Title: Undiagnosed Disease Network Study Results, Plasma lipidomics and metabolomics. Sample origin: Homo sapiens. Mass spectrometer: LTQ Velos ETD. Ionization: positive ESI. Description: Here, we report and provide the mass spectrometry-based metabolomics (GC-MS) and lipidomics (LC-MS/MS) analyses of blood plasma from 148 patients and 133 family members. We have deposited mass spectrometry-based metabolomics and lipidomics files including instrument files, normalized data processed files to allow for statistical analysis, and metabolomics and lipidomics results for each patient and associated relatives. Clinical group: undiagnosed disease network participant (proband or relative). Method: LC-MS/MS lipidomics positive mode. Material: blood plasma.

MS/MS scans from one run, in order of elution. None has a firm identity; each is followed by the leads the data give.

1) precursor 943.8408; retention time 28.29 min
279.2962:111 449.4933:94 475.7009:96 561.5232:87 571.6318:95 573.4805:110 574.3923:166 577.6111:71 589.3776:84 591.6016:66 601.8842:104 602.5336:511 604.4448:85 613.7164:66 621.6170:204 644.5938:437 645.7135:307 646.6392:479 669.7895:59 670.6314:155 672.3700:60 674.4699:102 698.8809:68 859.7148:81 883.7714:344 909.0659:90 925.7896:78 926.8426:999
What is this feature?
Best ion formula, uncertain: C59H111N2O6+. Another ion of the same compound would help confirm this. Estimated probability 0.74.
Peak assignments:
561.5232 C37H69O3+
602.5336 C35H72NO6+
621.6170 C41H81O3+
670.6314 C41H84NO5+
883.7714 C57H103O6+
926.8426 C59H110N2O5+•

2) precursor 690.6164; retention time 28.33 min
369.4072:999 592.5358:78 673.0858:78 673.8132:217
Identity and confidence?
A weak lead: CE 20:4, C47H76O2, [M+NH4]+. Estimated probability 0.56.
Peak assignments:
369.4072 C25H53O+

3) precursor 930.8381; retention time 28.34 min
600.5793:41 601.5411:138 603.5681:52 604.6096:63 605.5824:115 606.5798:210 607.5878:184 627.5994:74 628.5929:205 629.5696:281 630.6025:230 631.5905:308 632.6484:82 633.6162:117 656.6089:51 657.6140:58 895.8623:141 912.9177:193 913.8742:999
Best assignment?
Composition C59H110NO6+; not identified further. What was isolated is the M+2 isotope of that ion.

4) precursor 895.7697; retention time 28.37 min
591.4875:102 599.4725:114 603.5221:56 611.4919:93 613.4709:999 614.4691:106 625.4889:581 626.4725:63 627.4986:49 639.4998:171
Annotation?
Composition C56H104NaO6+; not identified further. A better scan would help confirm this.

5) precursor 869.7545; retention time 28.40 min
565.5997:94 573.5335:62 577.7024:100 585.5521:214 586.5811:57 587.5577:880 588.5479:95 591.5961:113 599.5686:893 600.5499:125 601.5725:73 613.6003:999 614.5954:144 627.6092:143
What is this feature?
Composition C54H102NaO6+; not identified further. A better scan would help confirm this.

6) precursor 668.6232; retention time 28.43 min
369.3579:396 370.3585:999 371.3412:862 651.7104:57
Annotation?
Best ion formula, uncertain: C45H80NO2+. What was isolated is the M+2 isotope of that ion.

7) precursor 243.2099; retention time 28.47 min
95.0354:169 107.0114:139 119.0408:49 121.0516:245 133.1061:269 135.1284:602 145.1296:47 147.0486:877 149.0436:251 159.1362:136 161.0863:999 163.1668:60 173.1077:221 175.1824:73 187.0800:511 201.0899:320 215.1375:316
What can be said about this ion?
Composition C18H27+; not identified further. A better scan would help confirm this. Some main peaks are unassigned, so the spectrum may be mixed.

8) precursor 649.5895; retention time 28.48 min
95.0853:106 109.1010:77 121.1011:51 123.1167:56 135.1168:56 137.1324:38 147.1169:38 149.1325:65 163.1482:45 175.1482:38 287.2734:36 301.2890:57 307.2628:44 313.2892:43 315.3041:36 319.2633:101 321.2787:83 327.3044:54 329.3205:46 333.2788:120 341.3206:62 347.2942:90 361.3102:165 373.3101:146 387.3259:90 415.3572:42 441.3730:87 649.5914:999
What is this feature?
A weak lead: CE 18:2, C45H76O2, [M+H]+. Estimated probability 0.51.
Peak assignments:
95.0853 C7H11+
109.1010 C8H13+
121.1011 C9H13+
123.1167 C9H15+
135.1168 C10H15+
137.1324 C10H17+
147.1169 C11H15+
149.1325 C11H17+
163.1482 C12H19+
175.1482 C13H19+
287.2734 C21H35+
301.2890 C22H37+
307.2628 C20H35O2+
313.2892 C23H37+
315.3041 C23H39+
319.2633 C21H35O2+
321.2787 C21H37O2+
327.3044 C24H39+
329.3205 C24H41+
333.2788 C22H37O2+
341.3206 C25H41+
347.2942 C23H39O2+
361.3102 C24H41O2+
373.3101 C25H41O2+
387.3259 C26H43O2+
415.3572 C28H47O2+
441.3730 C30H49O2+
649.5914 C45H77O2+ (precursor)

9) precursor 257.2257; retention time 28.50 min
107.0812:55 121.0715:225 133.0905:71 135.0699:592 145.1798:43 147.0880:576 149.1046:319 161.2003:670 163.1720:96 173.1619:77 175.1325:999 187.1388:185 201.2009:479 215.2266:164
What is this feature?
Composition C19H29+; not identified further. A better scan would help confirm this. Some main peaks are unassigned, so the spectrum may be mixed.

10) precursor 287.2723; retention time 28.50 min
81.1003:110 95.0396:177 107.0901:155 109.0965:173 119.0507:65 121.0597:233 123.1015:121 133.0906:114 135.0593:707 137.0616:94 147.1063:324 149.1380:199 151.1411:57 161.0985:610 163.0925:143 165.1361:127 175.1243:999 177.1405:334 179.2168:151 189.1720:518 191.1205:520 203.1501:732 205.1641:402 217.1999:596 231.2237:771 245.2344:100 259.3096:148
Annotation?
Composition C21H35+; not identified further. A better scan would help confirm this. Some main peaks are unassigned, so the spectrum may be mixed.

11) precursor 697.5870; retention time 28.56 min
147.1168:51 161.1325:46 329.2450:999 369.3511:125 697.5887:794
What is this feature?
Likely formula C47H78O2 ([M+Na]+, ion C47H78NaO2+). Class: Steroids and steroid derivatives. Estimated probability 0.95.
Peak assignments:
147.1168 C11H15+
161.1325 C12H17+
329.2450 C20H34NaO2+
369.3511 C27H45+
697.5887 C47H78NaO2+ (precursor)

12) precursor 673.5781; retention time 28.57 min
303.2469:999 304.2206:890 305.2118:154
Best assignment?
Best ion formula, uncertain: C45H76NaO2+. What was isolated is the M+2 isotope of that ion.

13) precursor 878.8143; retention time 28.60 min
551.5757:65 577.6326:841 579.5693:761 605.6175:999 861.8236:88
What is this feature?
Best ion formula, uncertain: C55H108NO6+. A better scan would help confirm this.

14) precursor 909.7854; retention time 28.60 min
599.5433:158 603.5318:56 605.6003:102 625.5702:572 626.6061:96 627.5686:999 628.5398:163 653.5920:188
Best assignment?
Likely formula C57H106O6 ([M+Na]+, ion C57H106NaO6+). Class: Glycerolipids. A better scan would help confirm this. Estimated probability 0.89.

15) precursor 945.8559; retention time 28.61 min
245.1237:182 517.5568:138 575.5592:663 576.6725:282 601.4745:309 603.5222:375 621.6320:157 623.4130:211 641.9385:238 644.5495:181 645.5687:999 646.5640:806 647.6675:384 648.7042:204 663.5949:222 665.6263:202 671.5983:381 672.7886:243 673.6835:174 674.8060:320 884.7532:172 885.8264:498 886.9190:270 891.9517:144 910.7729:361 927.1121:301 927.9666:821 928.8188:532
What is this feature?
Best ion formula, uncertain: C59H113N2O6+. Another ion of the same compound would help confirm this.

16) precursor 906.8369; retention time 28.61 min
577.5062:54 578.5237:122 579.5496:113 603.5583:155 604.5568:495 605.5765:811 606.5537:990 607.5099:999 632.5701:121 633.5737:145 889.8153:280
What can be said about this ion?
Best ion formula, uncertain: C57H110NO6+. What was isolated is the M+2 isotope of that ion.

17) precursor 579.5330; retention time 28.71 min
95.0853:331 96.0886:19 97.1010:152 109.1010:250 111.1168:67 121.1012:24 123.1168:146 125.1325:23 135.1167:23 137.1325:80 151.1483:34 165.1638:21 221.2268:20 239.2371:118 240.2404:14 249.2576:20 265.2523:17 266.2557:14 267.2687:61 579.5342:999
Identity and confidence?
Best ion formula, uncertain: C37H71O4+.
Peak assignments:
95.0853 C7H11+
97.1010 C7H13+
109.1010 C8H13+
111.1168 C8H15+
121.1012 C9H13+
123.1168 C9H15+
125.1325 C9H17+
135.1167 C10H15+
137.1325 C10H17+
151.1483 C11H19+
165.1638 C12H21+
221.2268 C16H29+
239.2371 C16H31O+
249.2576 C18H33+
265.2523 C18H33O+
267.2687 C18H35O+
579.5342 C37H71O4+ (precursor)

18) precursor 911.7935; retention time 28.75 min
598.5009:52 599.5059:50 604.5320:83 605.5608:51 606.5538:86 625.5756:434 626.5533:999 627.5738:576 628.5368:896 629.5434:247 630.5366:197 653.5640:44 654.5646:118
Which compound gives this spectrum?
Composition C57H106NaO6+; not identified further. What was isolated is the M+2 isotope of that ion.

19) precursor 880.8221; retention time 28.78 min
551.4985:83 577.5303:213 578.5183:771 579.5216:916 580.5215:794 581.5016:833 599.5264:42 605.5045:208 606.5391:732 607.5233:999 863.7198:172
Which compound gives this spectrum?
Composition C55H108NO6+; not identified further. What was isolated is the M+2 isotope of that ion.
